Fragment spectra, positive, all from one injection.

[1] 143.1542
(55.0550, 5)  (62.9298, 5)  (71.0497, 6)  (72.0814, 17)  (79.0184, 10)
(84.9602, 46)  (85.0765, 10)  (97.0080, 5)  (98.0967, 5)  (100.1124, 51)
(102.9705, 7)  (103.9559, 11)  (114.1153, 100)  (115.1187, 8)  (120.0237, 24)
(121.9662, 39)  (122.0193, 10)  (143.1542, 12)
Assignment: Assigned ions: 100.1124 C6H14N+, 72.0814 C4H10N+. Likely formula C8H18N2 ([M+H]+, ion C8H19N2+). RT 2.8 min.

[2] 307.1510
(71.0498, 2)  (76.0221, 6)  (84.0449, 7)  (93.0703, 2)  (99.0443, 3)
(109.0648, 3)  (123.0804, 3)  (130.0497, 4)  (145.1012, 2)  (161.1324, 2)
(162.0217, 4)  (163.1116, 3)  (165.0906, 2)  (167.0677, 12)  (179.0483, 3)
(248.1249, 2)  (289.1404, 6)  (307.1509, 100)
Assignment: Precursor loses H2O to 289.1404. Ion formula probably C15H24NaO5+. A better scan would help confirm this. RT 2.8 min.

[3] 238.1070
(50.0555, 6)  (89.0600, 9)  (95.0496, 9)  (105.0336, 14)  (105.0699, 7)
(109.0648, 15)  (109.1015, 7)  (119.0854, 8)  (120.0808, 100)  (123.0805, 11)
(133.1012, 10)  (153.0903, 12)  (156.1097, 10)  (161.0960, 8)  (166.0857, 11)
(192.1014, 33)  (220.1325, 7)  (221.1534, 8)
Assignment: Precursor loses CH2O2 to 192.1014, C5H7NO3 to 109.0648. Main product ions: 192.1014 C11H14NO2+, 120.0808 C8H10N+. [M+H]+ of C12H15NO4; best candidate, uncertain: N-lactoyl-phenylalanine, CC(O)C(=O)NC(Cc1ccccc1)C(=O)O. RT 2.8 min.
Chance of each structure for C12H15NO4 [M+H]+: N-lactoyl-phenylalanine, CC(O)C(=O)NC(Cc1ccccc1)C(=O)O (0.60) | none of these (0.40)

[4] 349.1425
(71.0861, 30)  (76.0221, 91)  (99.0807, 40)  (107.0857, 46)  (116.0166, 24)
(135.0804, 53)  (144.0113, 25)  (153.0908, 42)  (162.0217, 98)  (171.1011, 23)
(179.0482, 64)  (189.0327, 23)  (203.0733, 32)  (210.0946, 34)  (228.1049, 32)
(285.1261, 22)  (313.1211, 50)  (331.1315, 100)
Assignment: Precursor loses 2 H2O to 313.1211, CH2O2 + H2O to 285.1261. Assigned ions: 179.0482 C5H11N2O3S+, 162.0217 C5H8NO3S+, 135.0804 C9H11O+, 76.0221 C2H6NS+. Likely formula C14H24N2O6S ([M+H]+, ion C14H25N2O6S+). RT 2.8 min.
Chance of each structure for C14H24N2O6S [M+H]+: CCCCCC(=O)C(CC(=O)O)SCC(N)C(=O)NCC(=O)O (in silico) (0.10) | none of these (0.90)

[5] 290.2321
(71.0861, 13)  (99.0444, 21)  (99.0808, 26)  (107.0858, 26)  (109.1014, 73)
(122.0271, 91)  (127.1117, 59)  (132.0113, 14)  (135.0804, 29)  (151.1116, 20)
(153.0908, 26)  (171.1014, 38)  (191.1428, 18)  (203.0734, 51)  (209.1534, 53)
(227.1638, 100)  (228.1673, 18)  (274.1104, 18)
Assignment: Main product ions: 227.1638 C13H23O3+, 127.1117 C8H15O+, 109.1014 C8H13+. Likely formula C15H28O4 ([M+NH4]+, ion C15H32NO4+). RT 2.8 min.

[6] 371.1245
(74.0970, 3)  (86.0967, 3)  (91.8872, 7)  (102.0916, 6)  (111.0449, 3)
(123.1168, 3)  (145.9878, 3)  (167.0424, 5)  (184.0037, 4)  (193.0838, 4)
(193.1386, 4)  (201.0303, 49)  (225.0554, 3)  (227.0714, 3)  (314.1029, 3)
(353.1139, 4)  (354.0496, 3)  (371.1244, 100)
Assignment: Likely formula C14H24N2O6S ([M+Na]+, ion C14H24N2NaO6S+). This ion alone may not settle the call. RT 2.8 min.

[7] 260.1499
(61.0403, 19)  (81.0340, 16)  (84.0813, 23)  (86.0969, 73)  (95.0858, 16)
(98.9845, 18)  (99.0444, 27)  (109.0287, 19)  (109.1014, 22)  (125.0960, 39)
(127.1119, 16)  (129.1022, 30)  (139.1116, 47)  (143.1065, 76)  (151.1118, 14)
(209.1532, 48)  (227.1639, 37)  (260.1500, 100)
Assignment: Ion formula probably C12H22NO5+. A better scan would help confirm this. RT 2.8 min.

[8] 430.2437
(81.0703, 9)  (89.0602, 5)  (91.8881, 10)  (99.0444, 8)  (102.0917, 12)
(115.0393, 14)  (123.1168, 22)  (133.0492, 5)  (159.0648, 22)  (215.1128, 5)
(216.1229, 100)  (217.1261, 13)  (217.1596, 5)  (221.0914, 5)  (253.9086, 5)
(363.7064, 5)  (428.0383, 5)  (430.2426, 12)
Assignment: Assigned ions: 216.1229 C10H18NO4+, 159.0648 C7H11O4+, 123.1168 C9H15+, 115.0393 C5H7O3+, 102.0917 C5H12NO+, 81.0703 C6H9+. [M+H]+ of C21H35NO8, probably COC(=O)CCC(=O)OCCN1C(C)(C)CC(OC(=O)CCC(=O)OC)CC1(C)C. RT 2.9 min.
Chance of each structure for C21H35NO8 [M+H]+: COC(=O)CCC(=O)OCCN1C(C)(C)CC(OC(=O)CCC(=O)OC)CC1(C)C (0.75) | none of these (0.25)

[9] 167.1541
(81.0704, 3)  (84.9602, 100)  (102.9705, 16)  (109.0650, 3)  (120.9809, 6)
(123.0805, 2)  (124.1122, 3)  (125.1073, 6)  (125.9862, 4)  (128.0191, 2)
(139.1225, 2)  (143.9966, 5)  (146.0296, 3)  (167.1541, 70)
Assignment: Ion formula probably C10H19N2+. This spectrum alone may not be enough to confirm it. Some main peaks are unassigned, so the spectrum may be mixed. RT 2.9 min.

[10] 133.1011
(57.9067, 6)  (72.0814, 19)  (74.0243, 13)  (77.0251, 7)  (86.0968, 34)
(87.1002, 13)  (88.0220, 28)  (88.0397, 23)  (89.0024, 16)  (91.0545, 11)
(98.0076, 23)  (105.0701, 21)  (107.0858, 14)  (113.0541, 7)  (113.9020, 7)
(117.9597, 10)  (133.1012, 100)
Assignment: Precursor loses C2H4 to 105.0701, C3H6 to 91.0545. Low-mass fragments fit 107.0858 C8H11+, 105.0701 C8H9+, 91.0545 C7H7+. Often a marker: 91.0545 (benzyl or tropylium); isomers are possible. Formula: undetermined. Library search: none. RT 2.9 min.

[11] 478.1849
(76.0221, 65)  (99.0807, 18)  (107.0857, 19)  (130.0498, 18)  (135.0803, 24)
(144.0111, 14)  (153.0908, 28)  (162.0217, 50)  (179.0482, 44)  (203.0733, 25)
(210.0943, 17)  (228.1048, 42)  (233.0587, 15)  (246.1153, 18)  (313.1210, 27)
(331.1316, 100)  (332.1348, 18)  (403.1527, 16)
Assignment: Likely formula C19H31N3O9S ([M+H]+, ion C19H32N3O9S+). Likely class: Carboxylic acids and derivatives. RT 2.9 min.
Chance of each structure for C19H31N3O9S [M+H]+: CCCCCC(=O)C(CC(=O)O)SCC(NC(=O)CCC(N)C(=O)O)C(=O)NCC(=O)O (in silico) (0.05) | NC(CCC(=O)NC(CSC1CC(=O)OC1CCCCCO)C(=O)NCC(=O)O)C(=O)O (in silico) (0.04) | CCCCCC(=O)CC(SCC(NC(=O)CCC(N)C(=O)O)C(=O)NCC(=O)O)C(=O)O (in silico) (0.03) | none of these (0.88)

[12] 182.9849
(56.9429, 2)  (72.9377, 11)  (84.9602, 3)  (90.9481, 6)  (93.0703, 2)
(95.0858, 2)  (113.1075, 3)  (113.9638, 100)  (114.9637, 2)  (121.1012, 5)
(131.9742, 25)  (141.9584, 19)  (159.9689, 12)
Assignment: Likely inorganic or metal-containing ion. RT 2.9 min.

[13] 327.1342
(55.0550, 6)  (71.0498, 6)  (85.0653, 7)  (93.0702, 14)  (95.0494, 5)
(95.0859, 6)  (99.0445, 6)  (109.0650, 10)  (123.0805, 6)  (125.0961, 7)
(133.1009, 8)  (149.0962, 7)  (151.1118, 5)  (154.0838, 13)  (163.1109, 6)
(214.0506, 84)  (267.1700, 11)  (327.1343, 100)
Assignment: Likely formula C13H24N2O4S ([M+Na]+, ion C13H24N2NaO4S+). This ion alone may not settle the call. RT 3.0 min.

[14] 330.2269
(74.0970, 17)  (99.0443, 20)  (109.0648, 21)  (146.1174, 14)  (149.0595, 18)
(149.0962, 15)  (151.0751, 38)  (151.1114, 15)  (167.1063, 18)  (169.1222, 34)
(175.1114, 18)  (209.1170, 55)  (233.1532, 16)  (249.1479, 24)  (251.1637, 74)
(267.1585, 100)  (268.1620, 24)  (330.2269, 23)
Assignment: Main product ions: 267.1585 C15H23O4+, 251.1637 C15H23O3+, 249.1479 C15H21O3+, 169.1222 C10H17O2+, 151.0751 C9H11O2+, 109.0648 C7H9O+. Likely formula C17H28O5 ([M+NH4]+, ion C17H32NO5+). RT 3.0 min.
Chance of each structure for C17H28O5 [M+NH4]+: Arteether, CCOC1OC2OC3(C)CCC4C(C)CCC(C1C)C24OO3 (0.12) | none of these (0.88)

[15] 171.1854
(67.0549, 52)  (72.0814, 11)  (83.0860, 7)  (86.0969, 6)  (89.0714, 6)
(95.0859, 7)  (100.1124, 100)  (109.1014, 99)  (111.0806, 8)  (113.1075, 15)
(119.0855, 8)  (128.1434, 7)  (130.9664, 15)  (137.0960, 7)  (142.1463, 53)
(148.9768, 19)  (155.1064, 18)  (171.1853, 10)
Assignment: Main product ions: 113.1075 C6H13N2+, 100.1124 C6H14N+, 72.0814 C4H10N+, 67.0549 C5H7+. Likely formula C10H22N2 ([M+H]+, ion C10H23N2+). RT 3.0 min.

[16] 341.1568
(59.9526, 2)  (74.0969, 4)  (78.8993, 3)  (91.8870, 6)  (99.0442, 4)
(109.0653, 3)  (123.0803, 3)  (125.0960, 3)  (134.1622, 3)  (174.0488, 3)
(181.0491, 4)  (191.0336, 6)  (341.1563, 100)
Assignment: Composition C15H26NaO7+; not identified further. This ion alone may not settle the call. RT 3.0 min.

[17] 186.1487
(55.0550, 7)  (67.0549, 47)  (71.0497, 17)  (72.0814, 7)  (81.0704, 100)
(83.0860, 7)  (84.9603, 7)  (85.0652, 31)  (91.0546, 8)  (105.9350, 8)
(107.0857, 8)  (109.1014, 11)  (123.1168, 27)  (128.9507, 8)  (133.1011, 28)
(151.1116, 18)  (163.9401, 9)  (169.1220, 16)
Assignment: Precursor loses NH3 to 169.1220, H2O + NH3 to 151.1116. Fragments: 81.0704 C6H9+, 67.0549 C5H7+. Likely formula C10H16O2 ([M+NH4]+, ion C10H20NO2+). RT 3.0 min.

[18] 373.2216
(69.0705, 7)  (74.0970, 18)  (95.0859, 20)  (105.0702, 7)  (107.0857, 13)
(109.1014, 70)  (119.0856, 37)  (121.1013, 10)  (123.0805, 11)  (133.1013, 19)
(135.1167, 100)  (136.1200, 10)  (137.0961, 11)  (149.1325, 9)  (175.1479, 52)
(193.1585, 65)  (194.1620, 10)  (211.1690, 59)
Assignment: Precursor loses C6H10O5 to 211.1690, C6H12O6 to 193.1585. Main product ions: 135.1167 C10H15+, 109.1014 C8H13+. Likely formula C19H32O7 ([M+H]+, ion C19H33O7+). RT 3.0 min.
Chance of each structure for C19H32O7 [M+H]+: CC1=CC(=O)CC(C)(C)C1CCC(C)OC1OC(CO)C(O)C(O)C1O (0.12) | none of these (0.88)

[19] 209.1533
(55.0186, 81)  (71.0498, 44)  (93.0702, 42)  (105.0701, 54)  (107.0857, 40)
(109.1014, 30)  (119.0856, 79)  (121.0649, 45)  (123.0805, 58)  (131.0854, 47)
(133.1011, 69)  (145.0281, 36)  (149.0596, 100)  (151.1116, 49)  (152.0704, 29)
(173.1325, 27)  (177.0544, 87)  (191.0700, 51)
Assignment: Precursor loses 2 H2O to 173.1325. Main product ions: 151.1116 C10H15O+, 133.1011 C10H13+, 123.0805 C8H11O+, 119.0856 C9H11+, 105.0701 C8H9+, 55.0186 C3H3O+. Composition C13H21O2+; not identified further. RT 3.0 min.

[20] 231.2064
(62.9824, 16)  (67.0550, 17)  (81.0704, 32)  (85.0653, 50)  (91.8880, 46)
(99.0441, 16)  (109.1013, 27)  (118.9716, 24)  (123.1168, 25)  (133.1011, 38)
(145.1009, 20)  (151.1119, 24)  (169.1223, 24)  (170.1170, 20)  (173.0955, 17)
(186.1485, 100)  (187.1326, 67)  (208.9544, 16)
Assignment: Precursor loses C2H7N to 186.1485. Low-mass fragments fit 123.1168 C9H15+, 109.1013 C8H13+, 85.0653 C5H9O+. Formula: undetermined. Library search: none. RT 3.0 min.

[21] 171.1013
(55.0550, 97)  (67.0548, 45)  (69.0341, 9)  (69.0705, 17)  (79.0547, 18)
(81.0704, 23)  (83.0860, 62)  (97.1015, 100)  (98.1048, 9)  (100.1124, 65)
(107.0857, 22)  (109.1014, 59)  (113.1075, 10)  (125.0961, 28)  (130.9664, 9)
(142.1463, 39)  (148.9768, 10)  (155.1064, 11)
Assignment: Precursor loses CH2O2 to 125.0961, CH2O2 + H2O to 107.0857, C2H2O3 to 97.1015. Fragment formulas: 97.1015 C7H13+, 83.0860 C6H11+, 55.0550 C4H7+. Likely formula C9H14O3 ([M+H]+, ion C9H15O3+). RT 3.0 min.

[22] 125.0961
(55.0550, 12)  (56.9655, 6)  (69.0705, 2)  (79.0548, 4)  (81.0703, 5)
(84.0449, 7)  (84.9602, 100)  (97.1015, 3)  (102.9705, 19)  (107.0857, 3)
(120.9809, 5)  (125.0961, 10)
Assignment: Main product ions: 81.0703 C6H9+, 55.0550 C4H7+. Likely formula C8H12O ([M+H]+, ion C8H13O+). Some main peaks are unassigned, so the spectrum may be mixed. RT 3.1 min.

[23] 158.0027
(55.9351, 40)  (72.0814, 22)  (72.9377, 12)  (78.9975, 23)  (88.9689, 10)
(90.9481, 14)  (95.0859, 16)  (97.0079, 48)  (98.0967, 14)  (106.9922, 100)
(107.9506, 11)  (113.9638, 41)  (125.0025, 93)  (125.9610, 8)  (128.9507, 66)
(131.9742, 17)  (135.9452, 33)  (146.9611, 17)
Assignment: Reads as iron adduct ion (FeC5H10O2+). A better scan would help confirm this. RT 3.1 min.

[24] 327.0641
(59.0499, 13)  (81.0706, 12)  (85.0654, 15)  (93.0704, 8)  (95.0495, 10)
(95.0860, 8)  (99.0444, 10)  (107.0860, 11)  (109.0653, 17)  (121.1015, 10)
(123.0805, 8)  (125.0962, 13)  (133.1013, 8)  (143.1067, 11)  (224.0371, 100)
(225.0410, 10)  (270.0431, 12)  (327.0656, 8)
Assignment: Likely formula C13H14N2O6S ([M+H]+, ion C13H15N2O6S+). A better scan would help confirm this. RT 3.1 min.

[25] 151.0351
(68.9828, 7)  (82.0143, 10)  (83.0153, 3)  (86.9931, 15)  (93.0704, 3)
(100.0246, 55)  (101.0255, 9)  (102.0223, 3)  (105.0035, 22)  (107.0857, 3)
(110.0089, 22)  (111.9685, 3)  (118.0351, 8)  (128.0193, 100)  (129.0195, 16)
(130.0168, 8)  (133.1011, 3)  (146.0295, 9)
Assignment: Reads as magnesium adduct ion (MgC5H7N2O2+). RT 3.1 min.

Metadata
Sample origin: Homo sapiens
Instrument: Q Exactive
Study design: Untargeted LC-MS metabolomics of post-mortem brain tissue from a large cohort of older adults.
Run details: material: brain tissue
Project: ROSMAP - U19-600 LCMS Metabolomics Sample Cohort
